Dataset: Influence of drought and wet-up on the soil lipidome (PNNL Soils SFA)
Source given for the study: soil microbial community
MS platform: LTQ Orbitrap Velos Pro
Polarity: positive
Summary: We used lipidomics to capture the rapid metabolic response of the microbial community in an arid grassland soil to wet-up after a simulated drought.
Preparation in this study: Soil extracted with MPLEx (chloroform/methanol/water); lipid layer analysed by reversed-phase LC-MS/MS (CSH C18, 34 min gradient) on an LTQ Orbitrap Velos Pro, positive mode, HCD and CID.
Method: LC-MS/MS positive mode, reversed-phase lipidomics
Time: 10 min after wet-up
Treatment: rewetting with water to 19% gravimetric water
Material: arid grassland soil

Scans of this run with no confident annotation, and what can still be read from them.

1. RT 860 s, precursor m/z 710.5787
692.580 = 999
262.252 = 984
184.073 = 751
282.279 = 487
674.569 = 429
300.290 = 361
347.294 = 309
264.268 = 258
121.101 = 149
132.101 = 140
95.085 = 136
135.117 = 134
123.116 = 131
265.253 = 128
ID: Small ions: 135.117 C10H15+, 123.116 C9H15+, 121.101 C9H13+, 95.085 C7H11+.

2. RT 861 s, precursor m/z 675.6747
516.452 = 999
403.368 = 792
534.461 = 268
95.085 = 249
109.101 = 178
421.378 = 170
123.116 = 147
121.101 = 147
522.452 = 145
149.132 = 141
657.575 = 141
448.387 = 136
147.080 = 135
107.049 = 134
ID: Best ion formula, uncertain: C44H87N2O2+. This ion alone may not settle the call.

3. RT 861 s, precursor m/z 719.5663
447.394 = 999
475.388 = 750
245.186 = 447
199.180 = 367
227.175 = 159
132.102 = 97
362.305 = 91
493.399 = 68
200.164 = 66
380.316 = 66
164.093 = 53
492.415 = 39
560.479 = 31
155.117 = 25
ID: Tentative formulas, best first: C41H75N4O6+ (92% of fragment height). Small ions: 164.093 C7H10N5+, 132.102 C6H14NO2+.

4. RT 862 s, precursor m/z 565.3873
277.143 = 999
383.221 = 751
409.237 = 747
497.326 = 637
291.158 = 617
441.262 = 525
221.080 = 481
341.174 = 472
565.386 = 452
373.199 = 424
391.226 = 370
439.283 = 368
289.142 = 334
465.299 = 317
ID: Ion C36H53O5+, likely [M+H]+ of C36H52O5; structure open. Class: Prenol lipids.
Assigned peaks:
565.386 C36H53O5+ precursor
497.326 C31H45O5+ (loss of C5H8)
465.299 C30H41O4+
441.262 C27H37O5+
439.283 C28H39O4+
409.237 C26H33O4+
391.226 C26H31O3+
383.221 C24H31O4+
373.199 C22H29O5+
341.174 C21H25O4+
291.158 C17H23O4+
289.142 C17H21O4+
277.143 C16H21O4+
221.080 C12H13O4+

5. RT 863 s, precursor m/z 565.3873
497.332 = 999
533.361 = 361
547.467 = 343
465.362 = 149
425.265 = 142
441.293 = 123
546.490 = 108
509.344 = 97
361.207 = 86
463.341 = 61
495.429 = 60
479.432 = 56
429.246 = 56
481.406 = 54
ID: Ion formula C36H53O5+; adduct and structure open. A better scan would help confirm this. Some main peaks are unassigned, so the spectrum may be mixed.

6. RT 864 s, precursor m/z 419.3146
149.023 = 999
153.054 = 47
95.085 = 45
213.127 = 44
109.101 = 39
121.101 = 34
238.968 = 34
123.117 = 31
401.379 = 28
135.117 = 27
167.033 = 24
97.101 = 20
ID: Ion C26H43O4+, likely [M+H]+ of C26H42O4; structure open. Class: Benzene and substituted derivatives.
Possible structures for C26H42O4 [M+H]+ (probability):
0.10 Diisononyl phthalate, CC(C)CCCCCCOC(=O)c1ccccc1C(=O)OCCCCCCC(C)C
0.05 Octyl decyl phthalate, CCCCCCCCCCOC(=O)c1ccccc1C(=O)OCCCCCCCC
0.05 Dinonyl phthalate, CCCCCCCCCOC(=O)c1ccccc1C(=O)OCCCCCCCCC
0.04 1-O-dodecyl 2-O-(4-methylpentyl) benzene-1,2-dicarboxylate, CCCCCCCCCCCCOC(=O)c1ccccc1C(=O)OCCCC(C)C
0.04 bis(2-ethylheptyl) benzene-1,2-dicarboxylate, CCCCCC(CC)COC(=O)c1ccccc1C(=O)OCC(CC)CCCCC
0.72 not listed
Assigned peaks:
213.127 C15H17O+
153.054 C8H9O3+
149.023 C8H5O3+
95.085 C7H11+

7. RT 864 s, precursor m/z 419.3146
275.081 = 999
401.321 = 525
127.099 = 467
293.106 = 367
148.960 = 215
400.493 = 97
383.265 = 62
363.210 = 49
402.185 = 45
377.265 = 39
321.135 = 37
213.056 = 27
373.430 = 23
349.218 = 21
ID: Best ion formula, uncertain: C26H43O4+. A better scan would help confirm this. Some main peaks are unassigned, so the spectrum may be mixed.

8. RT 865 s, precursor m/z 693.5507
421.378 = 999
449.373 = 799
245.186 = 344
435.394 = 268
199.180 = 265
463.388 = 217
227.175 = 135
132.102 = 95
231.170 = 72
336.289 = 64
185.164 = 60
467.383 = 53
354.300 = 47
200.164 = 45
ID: Tentative formulas, best first: C37H78N2O7P+ (97% of fragment height). Small ions: 132.102 C6H14NO2+.

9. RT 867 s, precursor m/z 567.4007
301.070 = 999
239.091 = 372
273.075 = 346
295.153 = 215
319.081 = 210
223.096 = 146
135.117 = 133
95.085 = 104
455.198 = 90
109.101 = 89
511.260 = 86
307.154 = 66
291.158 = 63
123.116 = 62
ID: Tentative formulas, best first: C29H60O8P+ (82% of fragment height). Small ions: 135.117 C10H15+, 123.116 C9H15+, 109.101 C8H13+, 95.085 C7H11+.

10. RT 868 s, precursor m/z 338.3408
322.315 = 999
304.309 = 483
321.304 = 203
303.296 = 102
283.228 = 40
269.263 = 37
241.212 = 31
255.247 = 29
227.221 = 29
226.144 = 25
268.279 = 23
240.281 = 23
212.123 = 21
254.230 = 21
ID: Best ion formula, uncertain: C22H44NO+. A better scan would help confirm this. Some main peaks are unassigned, so the spectrum may be mixed.

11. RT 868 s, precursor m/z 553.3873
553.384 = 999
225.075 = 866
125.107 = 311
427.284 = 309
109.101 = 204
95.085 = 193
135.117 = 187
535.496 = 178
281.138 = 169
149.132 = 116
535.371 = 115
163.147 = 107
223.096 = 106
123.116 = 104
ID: Small ions: 163.147 C12H19+, 149.132 C11H17+, 135.117 C10H15+, 125.107 C7H13N2+, 123.116 C9H15+, 109.101 C8H13+, 95.085 C7H11+.

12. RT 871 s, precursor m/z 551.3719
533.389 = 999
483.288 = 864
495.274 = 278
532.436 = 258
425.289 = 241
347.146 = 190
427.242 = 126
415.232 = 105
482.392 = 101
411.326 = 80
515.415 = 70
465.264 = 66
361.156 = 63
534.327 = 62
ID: Best ion formula, uncertain: C35H51O5+. A better scan would help confirm this. Some main peaks are unassigned, so the spectrum may be mixed.

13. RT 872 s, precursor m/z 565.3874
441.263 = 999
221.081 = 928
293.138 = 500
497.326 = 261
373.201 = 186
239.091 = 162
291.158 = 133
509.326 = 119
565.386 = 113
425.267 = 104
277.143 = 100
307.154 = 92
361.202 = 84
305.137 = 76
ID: Ion C36H53O5+, likely [M+H]+ of C36H52O5; structure open.
Possible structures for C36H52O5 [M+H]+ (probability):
0.14 CCC(C)C(=O)C12C(=O)C3=C(OC(C)(C)C4OC34)C(CC=C(C)C)(CC(CC=C(C)C)C1(C)CCC=C(C)C)C2=O (in silico)
0.86 not listed
Assigned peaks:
565.386 C36H53O5+ precursor
509.326 C32H45O5+ (loss of C4H8)
497.326 C31H45O5+ (loss of C5H8)
441.263 C27H37O5+
425.267 C27H37O4+
373.201 C22H29O5+
307.154 C17H23O5+
305.137 C17H21O5+
293.138 C16H21O5+
291.158 C17H23O4+
277.143 C16H21O4+
239.091 C12H15O5+
221.081 C12H13O4+

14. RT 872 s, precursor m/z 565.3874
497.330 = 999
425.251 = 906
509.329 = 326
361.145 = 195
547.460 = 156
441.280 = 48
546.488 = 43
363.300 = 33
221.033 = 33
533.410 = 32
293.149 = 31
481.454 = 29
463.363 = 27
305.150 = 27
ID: Best ion formula, uncertain: C36H53O5+. A better scan would help confirm this.

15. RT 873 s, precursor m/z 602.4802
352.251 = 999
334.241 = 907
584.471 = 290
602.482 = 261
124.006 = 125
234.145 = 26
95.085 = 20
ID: Best ion formula, uncertain: C34H68NO5S+. A better scan would help confirm this.
Assigned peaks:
602.482 C34H68NO5S+ precursor
584.471 C34H66NO4S+ (loss of H2O)
352.251 C17H38NO4S+
334.241 C17H36NO3S+
124.006 C2H6NO3S+

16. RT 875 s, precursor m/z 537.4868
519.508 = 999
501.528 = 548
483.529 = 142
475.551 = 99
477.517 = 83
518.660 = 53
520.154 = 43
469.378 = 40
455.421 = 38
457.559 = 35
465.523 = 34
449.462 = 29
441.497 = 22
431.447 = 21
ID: Ion formula C34H65O4+; adduct and structure open. A better scan would help confirm this. Some main peaks are unassigned, so the spectrum may be mixed.

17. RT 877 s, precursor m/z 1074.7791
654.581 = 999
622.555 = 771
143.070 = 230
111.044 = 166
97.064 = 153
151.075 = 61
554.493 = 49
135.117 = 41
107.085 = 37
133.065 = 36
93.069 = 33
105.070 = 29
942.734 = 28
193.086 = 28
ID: Small ions: 151.075 C9H11O2+, 143.070 C7H11O3+, 111.044 C6H7O2+, 97.064 C6H9O+.

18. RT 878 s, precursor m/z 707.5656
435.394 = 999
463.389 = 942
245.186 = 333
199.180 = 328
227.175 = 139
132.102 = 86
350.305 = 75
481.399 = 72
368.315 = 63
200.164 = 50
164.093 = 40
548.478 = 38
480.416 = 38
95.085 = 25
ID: Tentative formulas, best first: C40H75N4O6+ (94% of fragment height). Small ions: 132.102 C6H14NO2+.

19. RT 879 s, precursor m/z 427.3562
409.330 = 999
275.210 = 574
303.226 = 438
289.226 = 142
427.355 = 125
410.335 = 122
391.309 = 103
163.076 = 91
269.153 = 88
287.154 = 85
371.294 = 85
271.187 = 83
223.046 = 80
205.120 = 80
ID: Best ion formula, uncertain: C29H47O2+. A better scan would help confirm this. Some main peaks are unassigned, so the spectrum may be mixed.

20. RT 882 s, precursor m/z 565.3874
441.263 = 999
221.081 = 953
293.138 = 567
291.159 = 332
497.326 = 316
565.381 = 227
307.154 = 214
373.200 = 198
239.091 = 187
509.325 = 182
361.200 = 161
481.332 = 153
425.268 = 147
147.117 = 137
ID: Ion C36H53O5+, likely [M+H]+ of C36H52O5; structure open. Class: Prenol lipids.
Possible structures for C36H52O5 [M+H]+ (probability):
0.11 CCC(C)C(=O)C12C(=O)C3=C(OC(C)(C)C4OC34)C(CC=C(C)C)(CC(CC=C(C)C)C1(C)CCC=C(C)C)C2=O (in silico)
0.03 C=C(C)C=CCC1(C)C(CC=C(C)C)CC2(CC=C(C)C)C(=O)C3=C(OC(C(C)(C)O)C3)C1(C(=O)C(C)CC)C2=O (in silico)
0.86 not listed
Assigned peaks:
565.381 C36H53O5+ precursor
509.325 C32H45O5+ (loss of C4H8)
497.326 C31H45O5+ (loss of C5H8)
481.332 C31H45O4+ (loss of C5H8O)
441.263 C27H37O5+
425.268 C27H37O4+
373.200 C22H29O5+
361.200 C21H29O5+
307.154 C17H23O5+
293.138 C16H21O5+
291.159 C17H23O4+
239.091 C12H15O5+
221.081 C12H13O4+
147.117 C11H15+

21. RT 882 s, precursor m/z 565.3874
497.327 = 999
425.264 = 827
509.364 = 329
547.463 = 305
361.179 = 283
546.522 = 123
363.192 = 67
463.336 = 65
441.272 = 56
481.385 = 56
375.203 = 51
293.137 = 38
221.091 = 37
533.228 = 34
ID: Best ion formula, uncertain: C36H53O5+. A better scan would help confirm this.

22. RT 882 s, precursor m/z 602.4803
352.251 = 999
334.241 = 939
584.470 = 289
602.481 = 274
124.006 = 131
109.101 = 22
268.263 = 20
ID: Best ion formula, uncertain: C34H68NO5S+. A better scan would help confirm this.
Possible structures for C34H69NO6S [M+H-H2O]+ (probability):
0.14 Sulfobacin A, CC(C)CCCCCCCCCCCC(O)CC(=O)NC(CS(=O)(=O)O)C(O)CCCCCCCCCCCC(C)C
0.86 not listed
Assigned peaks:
602.481 C34H68NO5S+ precursor
584.470 C34H66NO4S+ (loss of H2O)
352.251 C17H38NO4S+
334.241 C17H36NO3S+
124.006 C2H6NO3S+

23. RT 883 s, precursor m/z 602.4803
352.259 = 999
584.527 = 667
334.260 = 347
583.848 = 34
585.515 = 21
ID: Best ion formula, uncertain: C34H68NO5S+. A better scan would help confirm this. Some main peaks are unassigned, so the spectrum may be mixed.

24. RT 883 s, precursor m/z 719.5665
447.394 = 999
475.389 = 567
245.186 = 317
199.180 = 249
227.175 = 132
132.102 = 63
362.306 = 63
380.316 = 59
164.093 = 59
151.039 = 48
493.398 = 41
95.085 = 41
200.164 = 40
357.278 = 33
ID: Tentative formulas, best first: C39H80N2O7P+ (90% of fragment height). Small ions: 164.093 C7H10N5+, 132.102 C6H14NO2+.

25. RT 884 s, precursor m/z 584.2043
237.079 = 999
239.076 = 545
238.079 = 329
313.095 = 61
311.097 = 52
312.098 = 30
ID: Tentative formulas, best first: C29H34N3O8S+ (92% of fragment height).

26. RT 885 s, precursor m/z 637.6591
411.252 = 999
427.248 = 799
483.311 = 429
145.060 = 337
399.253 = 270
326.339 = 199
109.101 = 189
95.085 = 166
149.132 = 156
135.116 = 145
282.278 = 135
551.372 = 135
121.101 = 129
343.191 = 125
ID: Small ions: 149.132 C11H17+, 145.060 C5H9N2O3+, 135.116 C10H15+, 121.101 C9H13+, 109.101 C8H13+, 95.085 C7H11+.

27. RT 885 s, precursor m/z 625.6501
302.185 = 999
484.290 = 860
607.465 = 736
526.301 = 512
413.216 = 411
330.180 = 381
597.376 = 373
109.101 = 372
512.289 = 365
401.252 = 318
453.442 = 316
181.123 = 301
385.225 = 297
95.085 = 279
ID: Small ions: 109.101 C8H13+, 95.085 C7H11+.

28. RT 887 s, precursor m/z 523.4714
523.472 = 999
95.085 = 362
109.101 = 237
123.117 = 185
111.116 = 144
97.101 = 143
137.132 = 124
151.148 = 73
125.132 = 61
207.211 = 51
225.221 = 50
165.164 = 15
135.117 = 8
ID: Best ion formula, uncertain: C33H63O4+.
Assigned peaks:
523.472 C33H63O4+ precursor
225.221 C15H29O+
207.211 C15H27+
165.164 C12H21+
151.148 C11H19+
137.132 C10H17+
125.132 C9H17+
123.117 C9H15+
111.116 C8H15+
109.101 C8H13+
97.101 C7H13+
95.085 C7H11+

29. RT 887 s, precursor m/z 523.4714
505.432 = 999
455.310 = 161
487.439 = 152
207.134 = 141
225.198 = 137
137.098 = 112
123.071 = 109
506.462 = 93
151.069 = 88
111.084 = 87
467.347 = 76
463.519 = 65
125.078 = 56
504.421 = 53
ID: Ion formula C33H63O4+; adduct and structure open. A better scan would help confirm this.
